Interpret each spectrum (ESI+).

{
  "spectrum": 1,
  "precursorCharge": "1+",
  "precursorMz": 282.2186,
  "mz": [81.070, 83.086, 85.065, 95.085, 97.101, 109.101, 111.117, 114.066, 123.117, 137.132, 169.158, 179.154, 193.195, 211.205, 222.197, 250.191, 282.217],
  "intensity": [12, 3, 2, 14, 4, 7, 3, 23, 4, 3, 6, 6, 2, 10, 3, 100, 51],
  "ann": ["C6H9+", "", "", "C7H11+", "C7H13+", "C8H13+", "", "C4H8N3O+", "C9H15+", "", "C11H21O+", "C11H19N2+", "", "C14H27O+", "", "C14H24N3O+", "C15H28N3O2+ (precursor)"]
}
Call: Likely formula C15H27N3O2 ([M+H]+, ion C15H28N3O2+). RT 228 s.

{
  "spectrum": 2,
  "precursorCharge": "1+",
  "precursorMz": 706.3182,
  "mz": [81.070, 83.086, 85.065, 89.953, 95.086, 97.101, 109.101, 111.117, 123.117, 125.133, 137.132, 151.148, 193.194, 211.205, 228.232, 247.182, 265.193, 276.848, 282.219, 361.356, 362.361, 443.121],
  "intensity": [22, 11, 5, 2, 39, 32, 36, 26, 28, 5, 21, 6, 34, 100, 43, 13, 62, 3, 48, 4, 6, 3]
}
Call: Small ions: 151.148 C11H19+, 137.132 C10H17+, 123.117 C9H15+, 111.117 C8H15+, 109.101 C8H13+, 97.101 C7H13+, 95.086 C7H11+, 85.065 C5H9O+, 83.086 C6H11+, 81.070 C6H9+. RT 230 s.

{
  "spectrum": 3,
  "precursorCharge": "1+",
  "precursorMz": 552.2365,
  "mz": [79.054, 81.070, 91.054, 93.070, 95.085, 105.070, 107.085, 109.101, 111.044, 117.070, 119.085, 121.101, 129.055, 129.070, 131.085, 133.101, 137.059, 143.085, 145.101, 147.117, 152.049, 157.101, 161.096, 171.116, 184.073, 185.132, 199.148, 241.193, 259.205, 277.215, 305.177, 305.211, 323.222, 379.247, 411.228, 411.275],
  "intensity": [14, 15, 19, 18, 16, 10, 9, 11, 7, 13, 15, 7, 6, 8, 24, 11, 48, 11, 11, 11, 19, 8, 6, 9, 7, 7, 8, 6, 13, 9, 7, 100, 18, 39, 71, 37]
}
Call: Tentative formulas, best first: C27H39NO9P+ 0.10. Small ions: 171.116 C13H15+, 157.101 C12H13+, 147.117 C11H15+, 145.101 C11H13+, 143.085 C11H11+, 133.101 C10H13+, 131.085 C10H11+, 129.070 C10H9+, 129.055 C6H9O3+, 121.101 C9H13+, 119.085 C9H11+, 117.070 C9H9+, 111.044 C6H7O2+, 109.101 C8H13+, 107.085 C8H11+, 105.070 C8H9+, 95.085 C7H11+, 93.070 C7H9+, 91.054 C7H7+, 81.070 C6H9+, 79.054 C6H7+. Commonly read as 91.054 (benzyl or tropylium), though other structures fit. RT 237 s.

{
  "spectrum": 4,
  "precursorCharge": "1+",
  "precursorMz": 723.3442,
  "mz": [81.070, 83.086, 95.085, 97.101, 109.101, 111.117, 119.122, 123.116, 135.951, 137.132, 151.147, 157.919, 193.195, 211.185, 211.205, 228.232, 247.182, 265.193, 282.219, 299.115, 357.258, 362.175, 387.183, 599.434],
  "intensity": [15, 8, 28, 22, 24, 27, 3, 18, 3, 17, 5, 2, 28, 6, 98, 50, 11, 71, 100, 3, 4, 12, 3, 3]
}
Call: Small ions: 137.132 C10H17+, 123.116 C9H15+, 111.117 C8H15+, 109.101 C8H13+, 97.101 C7H13+, 95.085 C7H11+, 83.086 C6H11+, 81.070 C6H9+. RT 230 s.

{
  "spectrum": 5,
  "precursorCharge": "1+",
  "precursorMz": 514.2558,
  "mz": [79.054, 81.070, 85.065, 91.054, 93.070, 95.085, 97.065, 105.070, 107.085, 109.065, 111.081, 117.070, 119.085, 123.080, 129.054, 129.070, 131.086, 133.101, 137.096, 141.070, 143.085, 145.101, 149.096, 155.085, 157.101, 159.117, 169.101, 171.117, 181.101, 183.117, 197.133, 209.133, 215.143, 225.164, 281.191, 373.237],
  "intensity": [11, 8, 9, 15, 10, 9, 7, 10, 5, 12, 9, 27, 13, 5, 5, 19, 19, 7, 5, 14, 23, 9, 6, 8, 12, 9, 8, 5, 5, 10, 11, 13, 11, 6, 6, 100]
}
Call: Tentative formulas, best first: C25H41NO8P+ 0.57. The first would be C25H40NO8P as [M+H]+. Assuming C25H41NO8P+: fragment formulas: 373.237 C23H33O4+, 281.191 C20H25O+, 225.164 C17H21+, 215.143 C15H19O+, 209.133 C16H17+, 197.133 C15H17+, 183.117 C14H15+, 181.101 C14H13+, 171.117 C13H15+, 169.101 C13H13+, 159.117 C12H15+, 157.101 C12H13+, 155.085 C12H11+, 149.096 C10H13O+, 145.101 C11H13+, 143.085 C11H11+, 141.070 C11H9+, 137.096 C9H13O+, 133.101 C10H13+, 131.086 C10H11+, 129.070 C10H9+, 129.054 C6H9O3+, 123.080 C8H11O+, 119.085 C9H11+, 117.070 C9H9+, 111.081 C7H11O+, 109.065 C7H9O+, 107.085 C8H11+, 105.070 C8H9+, 97.065 C6H9O+, 95.085 C7H11+, 93.070 C7H9+, 91.054 C7H7+, 85.065 C5H9O+, 81.070 C6H9+, 79.054 C6H7+. Mass differences fit C2H8NO4P to 373.237. RT 231 s.

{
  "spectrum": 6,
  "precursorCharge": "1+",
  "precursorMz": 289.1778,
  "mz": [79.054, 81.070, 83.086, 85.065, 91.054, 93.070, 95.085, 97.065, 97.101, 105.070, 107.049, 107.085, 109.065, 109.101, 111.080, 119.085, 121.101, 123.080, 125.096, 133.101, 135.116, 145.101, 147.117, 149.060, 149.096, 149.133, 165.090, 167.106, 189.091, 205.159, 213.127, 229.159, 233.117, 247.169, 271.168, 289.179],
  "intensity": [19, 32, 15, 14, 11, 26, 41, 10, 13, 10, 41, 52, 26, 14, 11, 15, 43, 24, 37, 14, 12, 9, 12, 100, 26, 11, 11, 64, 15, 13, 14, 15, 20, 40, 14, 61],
  "ann": ["C6H7+", "C6H9+", "C6H11+", "C5H9O+", "C7H7+", "C7H9+", "C7H11+", "C6H9O+", "C7H13+", "C8H9+", "C7H7O+", "C8H11+", "C7H9O+", "C8H13+", "C7H11O+", "C9H11+", "C9H13+", "C8H11O+", "C8H13O+", "C10H13+", "C10H15+", "C11H13+", "C11H15+", "C9H9O2+", "C10H13O+", "C11H17+", "C10H13O2+", "C10H15O2+", "C12H13O2+", "C14H21O+", "C15H17O+", "C16H21O+", "C14H17O3+", "C16H23O2+", "C18H23O2+", "C18H25O3+ (precursor)"]
}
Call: Likely formula C18H24O3 ([M+H]+, ion C18H25O3+). RT 236 s.

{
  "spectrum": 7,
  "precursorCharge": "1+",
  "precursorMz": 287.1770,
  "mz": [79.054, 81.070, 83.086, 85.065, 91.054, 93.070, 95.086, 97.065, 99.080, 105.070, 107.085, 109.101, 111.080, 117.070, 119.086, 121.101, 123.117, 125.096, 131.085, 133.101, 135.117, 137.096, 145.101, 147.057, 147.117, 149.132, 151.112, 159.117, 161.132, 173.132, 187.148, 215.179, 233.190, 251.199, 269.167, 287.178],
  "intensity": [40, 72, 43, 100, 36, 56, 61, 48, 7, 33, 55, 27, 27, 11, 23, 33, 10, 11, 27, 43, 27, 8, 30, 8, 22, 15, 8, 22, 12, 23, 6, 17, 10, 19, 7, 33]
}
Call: Tentative formulas, best first: C15H28O3P+ 0.31. Mass differences fit HCl to 251.199. Small ions: 173.132 C13H17+, 161.132 C12H17+, 159.117 C12H15+, 151.112 C10H15O+, 149.132 C11H17+, 147.117 C11H15+, 145.101 C11H13+, 137.096 C9H13O+, 135.117 C10H15+, 133.101 C10H13+, 131.085 C10H11+, 125.096 C8H13O+, 123.117 C9H15+, 121.101 C9H13+, 119.086 C9H11+, 117.070 C9H9+, 111.080 C7H11O+, 109.101 C8H13+, 107.085 C8H11+, 105.070 C8H9+, 99.080 C6H11O+, 97.065 C6H9O+, 95.086 C7H11+, 93.070 C7H9+, 91.054 C7H7+, 85.065 C5H9O+, 83.086 C6H11+, 81.070 C6H9+, 79.054 C6H7+. Commonly read as 91.054 (benzyl or tropylium), though other structures fit. RT 228 s.

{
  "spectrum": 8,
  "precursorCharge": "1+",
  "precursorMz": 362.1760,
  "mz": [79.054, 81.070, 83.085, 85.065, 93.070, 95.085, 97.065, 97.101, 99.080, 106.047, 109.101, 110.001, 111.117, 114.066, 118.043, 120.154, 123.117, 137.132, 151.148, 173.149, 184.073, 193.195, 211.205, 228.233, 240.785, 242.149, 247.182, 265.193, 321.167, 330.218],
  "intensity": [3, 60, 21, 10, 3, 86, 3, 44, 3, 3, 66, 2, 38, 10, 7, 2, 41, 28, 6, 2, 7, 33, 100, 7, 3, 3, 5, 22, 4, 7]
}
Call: Small ions: 151.148 C11H19+, 137.132 C10H17+, 123.117 C9H15+, 111.117 C8H15+, 109.101 C8H13+, 97.101 C7H13+, 95.085 C7H11+, 85.065 C5H9O+, 83.085 C6H11+, 81.070 C6H9+. RT 235 s.

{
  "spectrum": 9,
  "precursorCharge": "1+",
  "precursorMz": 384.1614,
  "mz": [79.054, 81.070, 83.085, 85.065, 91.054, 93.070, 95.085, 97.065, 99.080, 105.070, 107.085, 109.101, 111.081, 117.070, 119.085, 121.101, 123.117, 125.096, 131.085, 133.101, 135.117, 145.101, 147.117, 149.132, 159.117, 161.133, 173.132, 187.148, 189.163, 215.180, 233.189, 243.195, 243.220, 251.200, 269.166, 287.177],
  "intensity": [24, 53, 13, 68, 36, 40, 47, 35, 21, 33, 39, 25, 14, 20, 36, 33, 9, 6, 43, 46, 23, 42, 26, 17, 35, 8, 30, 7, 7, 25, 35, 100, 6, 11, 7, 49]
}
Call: Small ions: 173.132 C13H17+, 161.133 C12H17+, 159.117 C12H15+, 149.132 C11H17+, 147.117 C11H15+, 145.101 C11H13+, 135.117 C10H15+, 133.101 C10H13+, 131.085 C10H11+, 123.117 C9H15+, 121.101 C9H13+, 119.085 C9H11+, 117.070 C9H9+, 111.081 C7H11O+, 109.101 C8H13+, 107.085 C8H11+, 105.070 C8H9+, 97.065 C6H9O+, 95.085 C7H11+, 93.070 C7H9+, 91.054 C7H7+, 85.065 C5H9O+, 83.085 C6H11+, 81.070 C6H9+, 79.054 C6H7+. Commonly read as 91.054 (benzyl or tropylium), though other structures fit. RT 229 s.

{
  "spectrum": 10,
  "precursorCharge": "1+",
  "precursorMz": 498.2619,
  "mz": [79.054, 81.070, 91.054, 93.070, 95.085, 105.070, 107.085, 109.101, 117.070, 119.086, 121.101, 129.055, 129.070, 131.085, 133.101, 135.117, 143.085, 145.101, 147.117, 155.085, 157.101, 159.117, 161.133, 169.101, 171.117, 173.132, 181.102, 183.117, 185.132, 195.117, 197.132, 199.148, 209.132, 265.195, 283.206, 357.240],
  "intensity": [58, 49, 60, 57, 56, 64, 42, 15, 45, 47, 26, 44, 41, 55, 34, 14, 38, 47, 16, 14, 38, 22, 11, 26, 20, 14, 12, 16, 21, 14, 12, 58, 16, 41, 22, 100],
  "ann": ["C6H7+", "C6H9+", "C7H7+", "C7H9+", "C7H11+", "C8H9+", "C8H11+", "C8H13+", "C9H9+", "C9H11+", "C9H13+", "C6H9O3+", "C10H9+", "C10H11+", "C10H13+", "C10H15+", "C11H11+", "C11H13+", "C11H15+", "C12H11+", "C12H13+", "C12H15+", "C12H17+", "C13H13+", "C13H15+", "C13H17+", "C14H13+", "C14H15+", "C14H17+", "C15H15+", "C15H17+", "C15H19+", "C16H17+", "C20H25+", "C20H27O+", ""]
}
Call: Tentative composition C25H41NO7P+. RT 233 s.

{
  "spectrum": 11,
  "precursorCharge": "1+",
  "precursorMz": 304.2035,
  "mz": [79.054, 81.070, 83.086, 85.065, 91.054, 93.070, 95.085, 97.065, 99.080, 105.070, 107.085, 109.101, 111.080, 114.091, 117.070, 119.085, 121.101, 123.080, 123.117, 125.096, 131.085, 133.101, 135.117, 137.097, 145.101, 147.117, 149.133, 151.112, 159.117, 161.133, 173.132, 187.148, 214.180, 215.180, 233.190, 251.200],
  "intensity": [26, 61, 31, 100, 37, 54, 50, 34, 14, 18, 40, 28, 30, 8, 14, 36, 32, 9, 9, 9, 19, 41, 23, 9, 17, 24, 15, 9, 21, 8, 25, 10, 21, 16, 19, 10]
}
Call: Tentative formulas, best first: C15H31NO3P+ 0.75. The first would be C15H30NO3P as [M+H]+. Assuming C15H31NO3P+: fragment formulas: 187.148 C14H19+, 173.132 C13H17+, 161.133 C12H17+, 159.117 C12H15+, 149.133 C11H17+, 147.117 C11H15+, 145.101 C11H13+, 135.117 C10H15+, 133.101 C10H13+, 131.085 C10H11+, 123.117 C9H15+, 121.101 C9H13+, 119.085 C9H11+, 117.070 C9H9+, 109.101 C8H13+, 107.085 C8H11+, 105.070 C8H9+, 95.085 C7H11+, 93.070 C7H9+, 91.054 C7H7+, 83.086 C6H11+, 81.070 C6H9+, 79.054 C6H7+. RT 229 s.

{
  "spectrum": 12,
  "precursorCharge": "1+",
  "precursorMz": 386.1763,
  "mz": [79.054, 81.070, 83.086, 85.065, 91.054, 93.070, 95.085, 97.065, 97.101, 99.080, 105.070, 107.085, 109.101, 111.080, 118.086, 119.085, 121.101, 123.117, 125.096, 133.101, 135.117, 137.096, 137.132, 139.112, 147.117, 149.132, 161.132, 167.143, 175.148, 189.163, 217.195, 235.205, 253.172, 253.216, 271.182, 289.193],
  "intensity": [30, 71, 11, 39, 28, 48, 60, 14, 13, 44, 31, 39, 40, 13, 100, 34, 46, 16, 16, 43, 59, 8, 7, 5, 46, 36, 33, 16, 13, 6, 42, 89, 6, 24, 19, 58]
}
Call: Small ions: 167.143 C11H19O+, 161.132 C12H17+, 149.132 C11H17+, 147.117 C11H15+, 139.112 C9H15O+, 137.132 C10H17+, 137.096 C9H13O+, 135.117 C10H15+, 133.101 C10H13+, 125.096 C8H13O+, 123.117 C9H15+, 121.101 C9H13+, 119.085 C9H11+, 118.086 C5H12NO2+, 111.080 C7H11O+, 109.101 C8H13+, 107.085 C8H11+, 105.070 C8H9+, 99.080 C6H11O+, 97.101 C7H13+, 97.065 C6H9O+, 95.085 C7H11+, 93.070 C7H9+, 91.054 C7H7+, 85.065 C5H9O+, 83.086 C6H11+, 81.070 C6H9+, 79.054 C6H7+. Commonly read as 91.054 (benzyl or tropylium), though other structures fit. RT 238 s.

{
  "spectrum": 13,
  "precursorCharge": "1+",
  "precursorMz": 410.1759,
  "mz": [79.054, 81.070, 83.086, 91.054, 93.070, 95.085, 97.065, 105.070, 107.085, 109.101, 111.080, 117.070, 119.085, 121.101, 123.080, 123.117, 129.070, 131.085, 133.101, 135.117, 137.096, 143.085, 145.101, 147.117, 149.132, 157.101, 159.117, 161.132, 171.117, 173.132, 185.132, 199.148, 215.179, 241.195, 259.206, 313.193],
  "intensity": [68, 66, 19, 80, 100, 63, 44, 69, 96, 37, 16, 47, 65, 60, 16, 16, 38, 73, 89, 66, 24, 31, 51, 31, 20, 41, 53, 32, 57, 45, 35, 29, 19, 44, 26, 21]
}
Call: Tentative formulas, best first: C27H24NO3+ 0.30. Small ions: 173.132 C13H17+, 171.117 C13H15+, 161.132 C12H17+, 159.117 C12H15+, 157.101 C12H13+, 149.132 C11H17+, 147.117 C11H15+, 145.101 C11H13+, 143.085 C11H11+, 137.096 C9H13O+, 135.117 C10H15+, 133.101 C10H13+, 131.085 C10H11+, 129.070 C10H9+, 123.117 C9H15+, 123.080 C8H11O+, 121.101 C9H13+, 119.085 C9H11+, 117.070 C9H9+, 111.080 C7H11O+, 109.101 C8H13+, 107.085 C8H11+, 105.070 C8H9+, 97.065 C6H9O+, 95.085 C7H11+, 93.070 C7H9+, 91.054 C7H7+, 83.086 C6H11+, 81.070 C6H9+, 79.054 C6H7+. Commonly read as 91.054 (benzyl or tropylium), though other structures fit. RT 244 s.

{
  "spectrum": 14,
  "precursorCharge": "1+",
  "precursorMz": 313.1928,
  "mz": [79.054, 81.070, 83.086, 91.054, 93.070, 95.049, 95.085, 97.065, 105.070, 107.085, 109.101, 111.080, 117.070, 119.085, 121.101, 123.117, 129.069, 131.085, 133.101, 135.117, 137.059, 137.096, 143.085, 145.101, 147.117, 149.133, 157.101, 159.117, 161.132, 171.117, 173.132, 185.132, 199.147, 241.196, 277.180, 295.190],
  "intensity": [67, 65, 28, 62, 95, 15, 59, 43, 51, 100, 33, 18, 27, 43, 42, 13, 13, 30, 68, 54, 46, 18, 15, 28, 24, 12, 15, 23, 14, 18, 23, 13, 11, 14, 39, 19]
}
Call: Tentative formulas, best first: C17H30O3P+ 0.20. Small ions: 173.132 C13H17+, 171.117 C13H15+, 161.132 C12H17+, 159.117 C12H15+, 157.101 C12H13+, 149.133 C11H17+, 147.117 C11H15+, 145.101 C11H13+, 143.085 C11H11+, 137.096 C9H13O+, 135.117 C10H15+, 133.101 C10H13+, 131.085 C10H11+, 129.069 C10H9+, 123.117 C9H15+, 121.101 C9H13+, 119.085 C9H11+, 117.070 C9H9+, 111.080 C7H11O+, 109.101 C8H13+, 107.085 C8H11+, 105.070 C8H9+, 97.065 C6H9O+, 95.085 C7H11+, 95.049 C6H7O+, 93.070 C7H9+, 91.054 C7H7+, 83.086 C6H11+, 81.070 C6H9+, 79.054 C6H7+. Commonly read as 91.054 (benzyl or tropylium), though other structures fit. RT 244 s.

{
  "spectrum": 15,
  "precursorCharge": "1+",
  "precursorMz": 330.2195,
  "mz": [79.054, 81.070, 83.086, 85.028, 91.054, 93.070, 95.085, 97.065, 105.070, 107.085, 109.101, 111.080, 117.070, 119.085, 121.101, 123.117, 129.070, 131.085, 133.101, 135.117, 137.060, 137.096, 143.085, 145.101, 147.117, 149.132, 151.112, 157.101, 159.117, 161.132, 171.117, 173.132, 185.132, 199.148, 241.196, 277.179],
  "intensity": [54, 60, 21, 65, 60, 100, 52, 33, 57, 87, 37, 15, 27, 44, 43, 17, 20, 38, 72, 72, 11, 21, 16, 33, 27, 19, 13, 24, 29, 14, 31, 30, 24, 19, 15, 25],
  "ann": ["C6H7+", "C6H9+", "C6H11+", "", "C7H7+", "C7H9+", "C7H11+", "C6H9O+", "C8H9+", "C8H11+", "C8H13+", "C7H11O+", "C9H9+", "C9H11+", "C9H13+", "C9H15+", "C10H9+", "C10H11+", "C10H13+", "C10H15+", "", "C9H13O+", "C11H11+", "C11H13+", "C11H15+", "C11H17+", "C10H15O+", "C12H13+", "C12H15+", "C12H17+", "C13H15+", "C13H17+", "", "", "C18H25+", ""]
}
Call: Tentative composition C19H33KNO+. Another ion of the same compound would help confirm this. RT 244 s.

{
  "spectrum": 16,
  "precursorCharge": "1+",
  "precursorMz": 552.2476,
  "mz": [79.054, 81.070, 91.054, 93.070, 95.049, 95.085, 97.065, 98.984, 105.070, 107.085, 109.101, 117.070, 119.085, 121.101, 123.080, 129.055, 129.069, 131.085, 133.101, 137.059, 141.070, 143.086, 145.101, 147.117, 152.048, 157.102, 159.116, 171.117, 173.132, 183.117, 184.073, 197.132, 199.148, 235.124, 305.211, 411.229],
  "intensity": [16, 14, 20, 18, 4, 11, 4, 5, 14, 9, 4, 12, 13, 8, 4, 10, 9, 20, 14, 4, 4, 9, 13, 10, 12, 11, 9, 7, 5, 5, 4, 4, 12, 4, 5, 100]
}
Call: Mass differences fit C2H8NO4P to 411.229. Small ions: 173.132 C13H17+, 171.117 C13H15+, 159.116 C12H15+, 157.102 C12H13+, 147.117 C11H15+, 145.101 C11H13+, 143.086 C11H11+, 133.101 C10H13+, 131.085 C10H11+, 129.069 C10H9+, 129.055 C6H9O3+, 121.101 C9H13+, 119.085 C9H11+, 117.070 C9H9+, 107.085 C8H11+, 105.070 C8H9+, 95.085 C7H11+, 93.070 C7H9+, 91.054 C7H7+, 81.070 C6H9+, 79.054 C6H7+. Commonly read as 91.054 (benzyl or tropylium), though other structures fit. RT 236 s.

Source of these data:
Source: Tunicata
Mass spectrometer: 6545 Q-TOF LC/MS
Preparation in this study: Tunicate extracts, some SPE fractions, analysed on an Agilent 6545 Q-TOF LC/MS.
Method: Agilent 6545 Q-TOF LC/MS
Material: tunicate
Title: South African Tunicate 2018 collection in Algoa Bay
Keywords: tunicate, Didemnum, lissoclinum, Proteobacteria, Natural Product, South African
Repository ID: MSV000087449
